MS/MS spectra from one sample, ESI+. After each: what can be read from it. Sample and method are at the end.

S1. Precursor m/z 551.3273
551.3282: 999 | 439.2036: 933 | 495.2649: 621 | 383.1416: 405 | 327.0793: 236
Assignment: [M+H]+ of C34H47O4P; best candidate, uncertain: bis(2,4-ditert-butylphenyl) phenyl phosphate, CC(C)(C)c1ccc(OP(=O)(Oc2ccccc2)Oc2ccc(C(C)(C)C)cc2C(C)(C)C)c(C(C)(C)C)c1. Likely class: Organic phosphoric acids and derivatives. Retention 5.6 min.
Annotated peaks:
327.0793: C18H16O4P+
383.1416: C22H24O4P+ (C12H24 lost)
439.2036: C26H32O4P+ (C8H16 lost)
495.2649: C30H40O4P+ (C4H8 lost)
Candidates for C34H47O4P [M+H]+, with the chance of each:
0.55 bis(2,4-ditert-butylphenyl) phenyl phosphate, CC(C)(C)c1ccc(OP(=O)(Oc2ccccc2)Oc2ccc(C(C)(C)C)cc2C(C)(C)C)c(C(C)(C)C)c1
0.45 not listed

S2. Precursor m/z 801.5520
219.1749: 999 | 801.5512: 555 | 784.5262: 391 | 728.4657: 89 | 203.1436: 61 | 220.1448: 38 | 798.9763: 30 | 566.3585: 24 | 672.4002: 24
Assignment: [M+NH4]+ of C48H69N3O6; best candidate, uncertain: Irganox 3114, CC(C)(C)c1cc(Cn2c(=O)n(Cc3cc(C(C)(C)C)c(O)c(C(C)(C)C)c3)c(=O)n(Cc3cc(C(C)(C)C)c(O)c(C(C)(C)C)c3)c2=O)cc(C(C)(C)C)c1O. Retention 5.7 min.
Annotated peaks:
203.1436: C14H19O+
219.1749: C15H23O+
728.4657: C44H62N3O6+ (C4H11N lost)
784.5262: C48H70N3O6+ (NH3 lost)
801.5512: C48H73N4O6+ (precursor)
Candidates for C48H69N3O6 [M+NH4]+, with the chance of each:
0.66 Irganox 3114, CC(C)(C)c1cc(Cn2c(=O)n(Cc3cc(C(C)(C)C)c(O)c(C(C)(C)C)c3)c(=O)n(Cc3cc(C(C)(C)C)c(O)c(C(C)(C)C)c3)c2=O)cc(C(C)(C)C)c1O
0.34 not listed

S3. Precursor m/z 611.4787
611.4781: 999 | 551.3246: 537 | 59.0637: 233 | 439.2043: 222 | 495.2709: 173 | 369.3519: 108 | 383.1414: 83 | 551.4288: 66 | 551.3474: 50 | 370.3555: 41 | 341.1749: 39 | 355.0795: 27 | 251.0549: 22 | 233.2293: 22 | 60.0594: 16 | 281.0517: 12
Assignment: Best ion formula, uncertain: C38H63N2O4+. Another ion of the same compound would help confirm this. Retention 5.7 min.

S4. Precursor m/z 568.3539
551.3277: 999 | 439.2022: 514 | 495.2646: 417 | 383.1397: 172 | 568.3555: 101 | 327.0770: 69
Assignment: Ion C34H51NO4P+, likely [M+NH4]+ of C34H47O4P; structure open. Retention 5.7 min.
Annotated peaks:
327.0770: C18H16O4P+
383.1397: C22H24O4P+ (C12H27N lost)
439.2022: C26H32O4P+ (C8H19N lost)
495.2646: C30H40O4P+ (C4H11N lost)
551.3277: C34H48O4P+ (NH3 lost)
568.3555: C34H51NO4P+ (precursor)
Candidates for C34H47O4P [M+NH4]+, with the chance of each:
0.22 bis(2,4-ditert-butylphenyl) phenyl phosphate, CC(C)(C)c1ccc(OP(=O)(Oc2ccccc2)Oc2ccc(C(C)(C)C)cc2C(C)(C)C)c(C(C)(C)C)c1
0.12 CC(C)(C)c1ccc(OP(=O)(Oc2ccc(C(C)(C)C)cc2)Oc2ccc(C(C)(C)C)cc2C(C)(C)C)cc1 (in silico)
0.66 not listed

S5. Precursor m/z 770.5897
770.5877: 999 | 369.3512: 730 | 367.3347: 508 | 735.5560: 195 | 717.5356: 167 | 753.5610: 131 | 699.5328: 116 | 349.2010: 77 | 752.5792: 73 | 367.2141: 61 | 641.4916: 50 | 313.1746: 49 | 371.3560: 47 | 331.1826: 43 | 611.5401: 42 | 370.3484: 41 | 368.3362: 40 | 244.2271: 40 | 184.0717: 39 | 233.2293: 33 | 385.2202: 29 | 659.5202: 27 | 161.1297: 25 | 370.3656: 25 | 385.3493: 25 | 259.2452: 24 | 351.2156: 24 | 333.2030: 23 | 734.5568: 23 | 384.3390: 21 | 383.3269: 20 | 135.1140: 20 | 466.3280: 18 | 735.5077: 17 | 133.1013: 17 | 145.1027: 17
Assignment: Precursor loses H2O to 752.5792, H2O + NH3 to 735.5560. Retention 5.7 min.

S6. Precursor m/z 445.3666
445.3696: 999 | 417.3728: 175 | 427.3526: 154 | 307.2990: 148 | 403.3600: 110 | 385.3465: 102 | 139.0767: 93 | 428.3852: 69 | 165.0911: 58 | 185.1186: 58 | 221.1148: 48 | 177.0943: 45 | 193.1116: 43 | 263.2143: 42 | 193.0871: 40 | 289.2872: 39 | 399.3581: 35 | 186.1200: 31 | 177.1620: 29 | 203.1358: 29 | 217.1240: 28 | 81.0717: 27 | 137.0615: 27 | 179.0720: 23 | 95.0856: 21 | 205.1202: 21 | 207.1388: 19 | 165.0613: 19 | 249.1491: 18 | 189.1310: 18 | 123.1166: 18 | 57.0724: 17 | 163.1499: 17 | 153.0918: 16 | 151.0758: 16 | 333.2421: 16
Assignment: Best ion formula, uncertain: C29H49O3+. Retention 6.0 min.
Annotated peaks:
95.0856: C7H11+
123.1166: C9H15+
151.0758: C9H11O2+
153.0918: C9H13O2+
165.0911: C10H13O2+
185.1186: C10H17O3+
193.0871: C11H13O3+
207.1388: C13H19O2+
217.1240: C14H17O2+
249.1491: C15H21O3+ (C14H28 lost)
307.2990: C21H39O+ (C8H10O2 lost)
333.2421: C21H33O3+ (C8H16 lost)
385.3465: C27H45O+ (C2H4O2 lost)
403.3600: C27H47O2+ (C2H2O lost)
417.3728: C28H49O2+ (CO lost)
445.3696: C29H49O3+ (precursor)

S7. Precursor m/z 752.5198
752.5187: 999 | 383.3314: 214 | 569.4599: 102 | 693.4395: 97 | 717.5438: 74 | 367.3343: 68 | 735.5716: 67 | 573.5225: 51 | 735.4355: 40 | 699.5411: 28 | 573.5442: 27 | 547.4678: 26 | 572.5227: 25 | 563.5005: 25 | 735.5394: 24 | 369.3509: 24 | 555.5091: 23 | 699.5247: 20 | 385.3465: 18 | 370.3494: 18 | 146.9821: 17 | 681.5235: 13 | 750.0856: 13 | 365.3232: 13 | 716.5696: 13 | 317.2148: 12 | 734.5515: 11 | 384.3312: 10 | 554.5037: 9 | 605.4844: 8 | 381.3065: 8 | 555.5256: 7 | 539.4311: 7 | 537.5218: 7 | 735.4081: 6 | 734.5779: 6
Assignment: Best ion formula, uncertain: C40H76NNaO8P+. Likely class: Glycerophospholipids. Retention 5.7 min.
Annotated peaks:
146.9821: C2H5NaO4P+
365.3232: C27H41+
370.3494: C26H44N+
563.5005: C34H68NaO4+ (C6H8NO4P lost)
569.4599: C37H61O4+ (C3H15NNaO4P lost)
572.5227: C34H70NO5+ (C6H6NaO3P lost)
573.5442: C35H73O5+ (C5H3NNaO3P lost)
752.5187: C40H76NNaO8P+ (precursor)

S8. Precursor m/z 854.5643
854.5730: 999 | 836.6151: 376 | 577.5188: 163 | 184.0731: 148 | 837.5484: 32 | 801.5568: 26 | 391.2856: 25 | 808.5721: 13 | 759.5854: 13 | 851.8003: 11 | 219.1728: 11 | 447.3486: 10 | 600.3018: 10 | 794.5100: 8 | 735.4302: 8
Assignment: Best ion formula, uncertain: C50H81NO8P+. Retention 5.7 min.

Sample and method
Sample origin: Rattus norvegicus
Time: 52 weeks of diet
Feeding state: Fed
Genotype: high capacity runner
Method: reversed phase LC-QTOF
Treatment: caloric restriction 40%
Material: plasma
Project: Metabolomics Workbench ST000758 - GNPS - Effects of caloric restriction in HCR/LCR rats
